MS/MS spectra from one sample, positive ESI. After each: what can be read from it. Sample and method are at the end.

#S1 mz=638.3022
large (over 15%): 69.034 [C4H5O+], 129.055 [C6H9O3+], 183.117 [C14H15+], 201.127 [C14H17O+], 261.148 [C16H21O3+]
small (up to 15%): 67.055 [C5H7+], 79.054 [C6H7+], 81.034 [C5H5O+], 81.070 [C6H9+], 83.049 [C5H7O+], 91.054 [C7H7+], 93.070 [C7H9+], 95.049 [C6H7O+], 105.070 [C8H9+], 107.049 [C7H7O+], 117.070 [C9H9+], 119.085 [C9H11+], 121.065 [C8H9O+], 129.070 [C10H9+], 131.085 [C10H11+], 133.065, 133.101 [C10H13+], 141.070 [C11H9+], 145.101 [C11H13+], 155.086 [C12H11+], 157.101 [C12H13+], 159.080 [C11H11O+], 173.133
Call: Ion formula probably C28H48NO15+. Estimated probability 0.56. It comes off at 214 s.

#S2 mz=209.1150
large (over 15%): 55.018 [C3H3O+], 71.049 [C4H7O+], 81.070 [C6H9+], 85.065 [C5H9O+], 93.070 [C7H9+], 95.086 [C7H11+], 97.065 [C6H9O+], 99.044 [C5H7O2+], 105.070 [C8H9+], 106.041, 107.086 [C8H11+], 109.065 [C7H9O+], 109.101 [C8H13+], 121.065 [C8H9O+], 121.101 [C9H13+], 123.080 [C8H11O+], 125.060 [C7H9O2+], 131.085 [C10H11+], 133.101 [C10H13+], 149.060, 149.096 [C10H13O+], 149.133, 151.112 [C10H15O+], 153.091 [C9H13O2+], 173.133, 177.055, 191.143, 209.115 [C10H18NaO3+ precursor]
Call: Ion formula probably C10H18NaO3+. This spectrum alone may not be enough to confirm it. Estimated probability 0.73. It comes off at 200 s.

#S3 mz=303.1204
large (over 15%): 303.120 [C15H20NaO5+ precursor]
small (up to 15%): 59.050 [C3H7O+], 72.949, 76.929, 81.070 [C6H9+], 85.065 [C5H9O+], 95.049 [C6H7O+], 105.070 [C8H9+], 107.086 [C8H11+], 123.044 [C7H7O2+], 135.080 [C9H11O+], 147.117 [C11H15+], 149.096 [C10H13O+], 151.039 [C8H7O3+], 157.102 [C12H13+], 159.118 [C12H15+], 163.111 [C11H15O+], 259.133, 285.185
Call: Ion formula probably C15H20NaO5+. Estimated probability 0.76. It comes off at 216 s.
Possible structures for C15H20O5 [M+Na]+ (probability): Phaseic acid, CC(C=CC1(O)C2(C)COC1(C)CC(=O)C2)=CC(=O)O: 0.13; not listed: 0.87

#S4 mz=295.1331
large (over 15%): 125.060 [C7H9O2+], 127.112, 191.107 [C12H15O2+], 209.117, 211.075 [C14H11O2+], 237.091 [C16H13O2+], 253.086 [C16H13O3+], 277.122 [C19H17O2+]
small (up to 15%): 69.034 [C4H5O+], 71.049 [C4H7O+], 93.070 [C7H9+], 95.086 [C7H11+], 97.065 [C6H9O+], 107.085 [C8H11+], 121.065 [C8H9O+], 121.101 [C9H13+], 123.080 [C8H11O+], 135.117, 155.107, 163.112 [C11H15O+], 181.122, 197.117, 199.075 [C13H11O2+], 219.080 [C16H11O+], 241.086 [C15H13O3+], 253.122 [C17H17O2+], 277.180, 295.130 [C19H19O3+ precursor]
Call: Composition C19H19O3+; not identified further. Estimated probability 1.00. It comes off at 208 s.

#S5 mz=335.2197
large (over 15%): 277.177 [C15H26NaO3+], 335.220 [C18H32NaO4+ precursor]
small (up to 15%): 317.210
Call: Composition C18H32NaO4+; not identified further. This scan alone may not settle the call. Estimated probability 0.91. It comes off at 216 s.
Possible structures for C18H32O4 [M+Na]+ (probability): CC(C)=CCCC(C)(O)C1CCC(C)(C2COC(C)(C)O2)O1: 0.11; not listed: 0.89

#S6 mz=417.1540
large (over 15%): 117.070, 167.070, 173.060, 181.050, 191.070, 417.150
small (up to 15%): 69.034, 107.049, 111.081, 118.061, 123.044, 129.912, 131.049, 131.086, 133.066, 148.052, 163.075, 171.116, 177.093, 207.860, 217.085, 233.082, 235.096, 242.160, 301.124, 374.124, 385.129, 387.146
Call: Fragments with one fitting formula: 117.070 C9H9+, 111.081 C7H11O+, 107.049 C7H7O+. It comes off at 214 s.

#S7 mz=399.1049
large (over 15%): 89.060 [C4H9O2+], 201.052 [C10H10NaO3+], 204.040 [C9H9NaO4+•], 218.056 [C10H11NaO4+•], 230.056 [C11H11NaO4+•], 399.105 [C19H20NaO8+ precursor]
small (up to 15%): 83.049 [C5H7O+], 84.103, 85.065 [C5H9O+], 87.044 [C4H7O2+], 91.055 [C7H7+], 92.985, 93.070 [C7H9+], 99.080 [C6H11O+], 102.068, 119.086 [C9H11+], 123.043 [C7H7O2+], 133.086 [C6H13O3+], 149.059 [C9H9O2+], 171.042 [C9H8NaO2+], 172.050 [C9H9NaO2+•], 176.045 [C8H9NaO3+•], 177.113, 187.037 [C9H8NaO3+], 323.914, 339.143
Call: Ion formula probably C19H20NaO8+. Estimated probability 0.81. It comes off at 196 s.

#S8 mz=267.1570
large (over 15%): 267.157 [C13H24NaO4+ precursor]
small (up to 15%): 71.049 [C4H7O+], 81.070 [C6H9+], 93.070 [C7H9+], 95.085 [C7H11+], 97.065 [C6H9O+], 99.044 [C5H7O2+], 105.033 [C7H5O+], 107.085 [C8H11+], 109.101 [C8H13+], 111.080 [C7H11O+], 119.085 [C9H11+], 121.101 [C9H13+], 123.042 [C5H8NaO2+], 133.101 [C10H13+], 135.116 [C10H15+], 139.112 [C9H15O+], 145.101 [C11H13+], 147.080 [C10H11O+], 147.117 [C11H15+], 151.073 [C7H12NaO2+], 163.112 [C11H15O+], 181.122 [C11H17O2+], 189.127 [C13H17O+], 209.116, 231.138, 249.147 [C13H22NaO3+], 249.186
Call: Ion formula probably C13H24NaO4+. This spectrum alone may not be enough to confirm it. Estimated probability 0.73. It comes off at 198 s.
Possible structures for C13H24O4 [M+Na]+ (probability): Brassylic acid, O=C(O)CCCCCCCCCCCC(=O)O: 0.23; CC(C)C(O)C1(C)CCC(C(=O)O)C(C)(C)O1: 0.03; not listed: 0.74

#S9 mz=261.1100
large (over 15%): 175.112 [C12H15O+], 261.110 [C13H18NaO4+ precursor]
small (up to 15%): 55.055 [C4H7+], 93.070 [C7H9+], 95.049 [C6H7O+], 95.086 [C7H11+], 105.070 [C8H9+], 107.085 [C8H11+], 109.065 [C7H9O+], 109.101 [C8H13+], 117.070 [C9H9+], 119.085 [C9H11+], 121.065 [C8H9O+], 131.086 [C10H11+], 133.101 [C10H13+], 145.101 [C11H13+], 147.118 [C11H15+], 157.101 [C12H13+], 159.081 [C11H11O+], 159.117 [C12H15+], 163.112 [C11H15O+], 183.117, 187.113, 197.133, 215.143, 219.138, 243.137, 243.175
Call: C13H18NaO4+; most likely C13H18O4 as [M+Na]+. No structure assigned. This scan alone may not settle the call. Estimated probability 0.76. It comes off at 200 s.

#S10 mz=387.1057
large (over 15%): 83.086 [C6H11+], 111.080 [C7H11O+], 215.068 [C11H12NaO3+], 233.078 [C11H14NaO4+], 327.085 [C16H16NaO6+], 337.105, 341.101, 387.104 [C18H20NaO8+ precursor]
small (up to 15%): 54.902, 81.070 [C6H9+], 91.054 [C7H7+], 93.070 [C7H9+], 95.049 [C6H7O+], 95.086 [C7H11+], 107.086 [C8H11+], 137.060 [C8H9O2+], 157.026 [C8H6NaO2+], 167.071 [C9H11O3+], 175.098, 181.049 [C9H9O4+], 191.070 [C11H11O3+], 191.108, 208.259, 213.113 [C11H17O4+], 277.083 [C16H14NaO3+], 313.106 [C16H18NaO5+], 357.134
Call: Ion formula probably C18H20NaO8+. Estimated probability 0.66. It comes off at 212 s.

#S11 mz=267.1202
large (over 15%): 249.147, 267.121 [C12H20NaO5+ precursor]
small (up to 15%): 71.049 [C4H7O+], 81.070 [C6H9+], 91.054 [C7H7+], 93.070 [C7H9+], 95.049 [C6H7O+], 97.065 [C6H9O+], 99.044 [C5H7O2+], 101.060 [C5H9O2+], 105.034 [C7H5O+], 107.085 [C8H11+], 109.065 [C7H9O+], 109.101 [C8H13+], 111.081 [C7H11O+], 119.085 [C9H11+], 121.102 [C9H13+], 123.080 [C8H11O+], 133.101 [C10H13+], 135.080 [C9H11O+], 135.116 [C10H15+], 149.096 [C10H13O+], 151.075 [C9H11O2+], 161.133, 181.122 [C11H17O2+], 207.138, 209.117 [C12H17O3+], 249.112
Call: C12H20NaO5+; most likely C12H20O5 as [M+Na]+. No structure assigned. This scan alone may not settle the call. Estimated probability 0.81. It comes off at 190 s.

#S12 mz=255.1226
large (over 15%): 105.034 [C7H5O+ benzoyl], 149.060 [C9H9O2+], 169.086 [C9H13O3+]
small (up to 15%): 123.080, 141.091 [C8H13O2+], 151.076, 209.153
Call: [M+H]+ of C13H18O5, probably 2-[2-(2-hydroxyethoxy)ethoxy]ethyl benzoate, O=C(OCCOCCOCCO)c1ccccc1. Class: Benzene and substituted derivatives. Estimated probability 0.77. It comes off at 193 s.
Possible structures for C13H18O5 [M+H]+ (probability): 2-[2-(2-hydroxyethoxy)ethoxy]ethyl benzoate, O=C(OCCOCCOCCO)c1ccccc1: 0.77; not listed: 0.23

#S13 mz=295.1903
large (over 15%): 125.060 [C7H9O2+], 127.112 [C8H15O+], 163.112 [C11H15O+], 191.106 [C12H15O2+], 209.117 [C12H17O3+], 211.075
small (up to 15%): 69.034 [C4H5O+], 71.049 [C4H7O+], 81.070 [C6H9+], 93.070 [C7H9+], 95.086 [C7H11+], 97.065 [C6H9O+], 107.086 [C8H11+], 121.101 [C9H13+], 123.080 [C8H11O+], 135.117 [C10H15+], 145.101 [C11H13+], 155.107 [C9H15O2+], 173.096, 181.122 [C11H17O2+], 183.138 [C11H19O2+], 197.117 [C11H17O3+], 237.091, 253.086, 259.169 [C17H23O2+], 277.122, 277.180 [C17H25O3+], 295.189 [C17H27O4+ precursor]
Call: C17H27O4+; most likely C17H26O4 as [M+H]+. No structure assigned. Estimated probability 0.76. It comes off at 209 s.

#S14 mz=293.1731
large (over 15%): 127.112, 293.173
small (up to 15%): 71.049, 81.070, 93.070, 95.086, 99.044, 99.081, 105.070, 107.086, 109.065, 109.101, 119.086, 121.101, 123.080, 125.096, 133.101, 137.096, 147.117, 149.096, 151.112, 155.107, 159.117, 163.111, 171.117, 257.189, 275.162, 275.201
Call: Mass differences fit H2O to 275.162. Fragments with one fitting formula: 171.117 C13H15+, 163.111 C11H15O+, 159.117 C12H15+, 155.107 C9H15O2+, 151.112 C10H15O+, 149.096 C10H13O+, 147.117 C11H15+, 137.096 C9H13O+, 133.101 C10H13+, 127.112 C8H15O+, 125.096 C8H13O+, 123.080 C8H11O+, 121.101 C9H13+, 119.086 C9H11+, 109.101 C8H13+, 109.065 C7H9O+, 107.086 C8H11+, 105.070 C8H9+, 99.081 C6H11O+, 99.044 C5H7O2+, 95.086 C7H11+, 93.070 C7H9+, 81.070 C6H9+, 71.049 C4H7O+. It comes off at 192 s.

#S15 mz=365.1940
large (over 15%): 365.193 [C18H30NaO6+ precursor]
small (up to 15%): 71.049 [C4H7O+], 81.070 [C6H9+], 83.049 [C5H7O+], 85.065 [C5H9O+], 93.070 [C7H9+], 95.086 [C7H11+], 107.086 [C8H11+], 109.101 [C8H13+], 111.081 [C7H11O+], 123.042 [C5H8NaO2+], 127.112 [C8H15O+], 133.102 [C10H13+], 135.117 [C10H15+], 145.101 [C11H13+], 149.059 [C9H9O2+], 157.101 [C12H13+], 159.117 [C12H15+], 165.091 [C10H13O2+], 195.100 [C9H16NaO3+], 225.164 [C17H21+], 231.102, 265.140 [C13H22NaO4+], 319.187 [C17H28NaO4+], 329.249, 333.167 [C17H26NaO5+], 347.184, 347.260
Call: C18H30NaO6+; most likely C18H30O6 as [M+Na]+. No structure assigned. This scan alone may not settle the call. Estimated probability 0.78. It comes off at 213 s.

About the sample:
Species: Homo sapiens
Acquired on: Q Exactive
Treatment: bacteriophage therapy with antibiotics
Clinical group: Staphylococcus aureus device infection
Material: nasal cavity swab
Extract: ethanol-water (1:1)
Time: day 24
Method: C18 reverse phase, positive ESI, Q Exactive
Dataset: Bacteriophage
Accession: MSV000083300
